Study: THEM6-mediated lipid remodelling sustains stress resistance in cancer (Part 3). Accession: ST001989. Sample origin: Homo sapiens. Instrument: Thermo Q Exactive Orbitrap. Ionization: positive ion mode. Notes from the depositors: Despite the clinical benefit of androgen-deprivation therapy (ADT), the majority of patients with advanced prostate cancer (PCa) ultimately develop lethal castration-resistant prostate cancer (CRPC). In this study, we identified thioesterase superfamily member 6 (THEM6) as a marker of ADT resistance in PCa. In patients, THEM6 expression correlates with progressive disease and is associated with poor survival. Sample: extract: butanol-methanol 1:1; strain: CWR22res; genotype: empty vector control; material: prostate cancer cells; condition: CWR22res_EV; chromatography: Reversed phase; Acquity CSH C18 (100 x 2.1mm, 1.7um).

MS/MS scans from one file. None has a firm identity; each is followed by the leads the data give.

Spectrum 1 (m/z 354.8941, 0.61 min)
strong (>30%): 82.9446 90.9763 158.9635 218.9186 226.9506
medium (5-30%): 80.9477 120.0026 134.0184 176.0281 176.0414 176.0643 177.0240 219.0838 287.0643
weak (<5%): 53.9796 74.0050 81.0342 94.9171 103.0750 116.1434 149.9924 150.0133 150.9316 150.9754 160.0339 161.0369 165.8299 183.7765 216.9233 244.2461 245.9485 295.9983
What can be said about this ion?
Likely inorganic or metal-containing ion. Confidence 0.80.

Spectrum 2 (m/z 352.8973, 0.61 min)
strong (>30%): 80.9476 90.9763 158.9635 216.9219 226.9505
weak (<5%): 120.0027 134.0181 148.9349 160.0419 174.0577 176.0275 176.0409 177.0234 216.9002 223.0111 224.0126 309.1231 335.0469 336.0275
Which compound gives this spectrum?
Likely inorganic or metal-containing ion. Confidence 0.80.

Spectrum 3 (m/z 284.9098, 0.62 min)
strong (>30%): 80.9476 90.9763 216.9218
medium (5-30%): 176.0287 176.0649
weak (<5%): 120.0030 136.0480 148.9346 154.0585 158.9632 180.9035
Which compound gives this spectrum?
Likely inorganic or metal-containing ion. Confidence 0.80.

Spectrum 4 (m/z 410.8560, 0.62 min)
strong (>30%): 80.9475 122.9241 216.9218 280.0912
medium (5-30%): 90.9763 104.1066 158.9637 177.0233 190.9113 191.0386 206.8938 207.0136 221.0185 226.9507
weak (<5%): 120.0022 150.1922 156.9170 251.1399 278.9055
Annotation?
Likely inorganic or metal-containing ion. Confidence 0.80.

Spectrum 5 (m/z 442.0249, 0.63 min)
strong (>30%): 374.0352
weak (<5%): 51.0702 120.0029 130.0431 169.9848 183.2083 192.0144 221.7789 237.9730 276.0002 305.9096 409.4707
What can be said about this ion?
No formula scored well. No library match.

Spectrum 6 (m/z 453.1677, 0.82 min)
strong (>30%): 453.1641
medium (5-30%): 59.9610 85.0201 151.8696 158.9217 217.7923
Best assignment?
Best ion formula, uncertain: C24H30KO6+. This ion alone may not settle the call.

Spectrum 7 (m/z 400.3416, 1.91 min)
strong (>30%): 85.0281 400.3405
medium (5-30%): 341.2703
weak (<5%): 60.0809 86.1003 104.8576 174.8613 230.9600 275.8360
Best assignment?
No formula scored well. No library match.

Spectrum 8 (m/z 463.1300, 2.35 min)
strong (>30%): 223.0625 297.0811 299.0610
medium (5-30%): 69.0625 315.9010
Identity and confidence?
Best ion formula, uncertain: C23H22F3N2O3S+. The call may need more than this one scan. Confidence 0.51.
Assigned peaks: 299.0610 C16H9F2N2O2+

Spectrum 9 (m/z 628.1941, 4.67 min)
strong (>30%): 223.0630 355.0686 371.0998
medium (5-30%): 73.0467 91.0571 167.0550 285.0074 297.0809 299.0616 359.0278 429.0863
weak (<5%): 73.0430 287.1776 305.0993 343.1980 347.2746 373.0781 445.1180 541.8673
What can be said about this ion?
Likely siloxane background ion. Confidence 0.95.

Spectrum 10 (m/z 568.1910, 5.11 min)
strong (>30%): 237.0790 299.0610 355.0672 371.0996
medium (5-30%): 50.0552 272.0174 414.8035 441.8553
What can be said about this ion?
Likely siloxane background ion. Confidence 0.95.

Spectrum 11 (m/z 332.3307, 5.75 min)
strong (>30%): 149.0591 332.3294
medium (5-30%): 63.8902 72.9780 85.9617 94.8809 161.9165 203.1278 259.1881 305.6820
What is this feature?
Best ion formula, uncertain: C23H42N+.

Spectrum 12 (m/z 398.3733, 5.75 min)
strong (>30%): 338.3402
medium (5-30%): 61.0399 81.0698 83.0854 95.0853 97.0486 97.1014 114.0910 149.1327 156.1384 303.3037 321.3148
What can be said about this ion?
Best ion formula, uncertain: C23H48N3O2+. Confidence 0.60.
Assigned peaks: 81.0698 C6H9+ | 83.0854 C6H11+ | 95.0853 C7H11+ | 97.1014 C7H13+ | 114.0910 C6H12NO+ | 149.1327 C11H17+ | 156.1384 C9H18NO+ | 303.3037 C22H39+ loss of CH9N3O2 | 321.3148 C22H41O+ loss of CH7N3O | 338.3402 C22H44NO+ loss of CH4N2O

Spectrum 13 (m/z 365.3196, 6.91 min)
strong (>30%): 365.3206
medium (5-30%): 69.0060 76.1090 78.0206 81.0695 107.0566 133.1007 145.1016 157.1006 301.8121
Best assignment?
Best ion formula, uncertain: C27H41+. Confidence 0.56.
Assigned peaks: 81.0695 C6H9+ | 133.1007 C10H13+ | 145.1016 C11H13+ | 157.1006 C12H13+ | 365.3206 C27H41+ precursor
Chance of each structure for C27H44O2 [M+H-2H2O]+: alfacalcidol, C=C1C(=CC=C2CCCC3(C)C2CCC3C(C)CCCC(C)C)CC(O)CC1O (0.49) | none of these (0.51)

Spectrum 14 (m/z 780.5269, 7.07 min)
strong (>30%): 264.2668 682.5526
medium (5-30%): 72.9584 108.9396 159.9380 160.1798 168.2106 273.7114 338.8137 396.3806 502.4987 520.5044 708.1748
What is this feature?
Likely formula C40H77NO11S ([M+H]+, ion C40H78NO11S+).

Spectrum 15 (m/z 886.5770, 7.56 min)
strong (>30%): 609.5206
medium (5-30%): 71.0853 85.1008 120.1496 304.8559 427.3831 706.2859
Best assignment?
No formula scored well. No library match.

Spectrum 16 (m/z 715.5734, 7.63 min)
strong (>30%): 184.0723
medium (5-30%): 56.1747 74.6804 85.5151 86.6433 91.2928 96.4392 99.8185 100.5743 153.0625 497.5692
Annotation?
Likely the lipid SM 35:2;O2 (C40H79N2O6P, [M+H]+). Confidence 0.81.
Assigned peaks: 184.0723 C5H15NO4P+
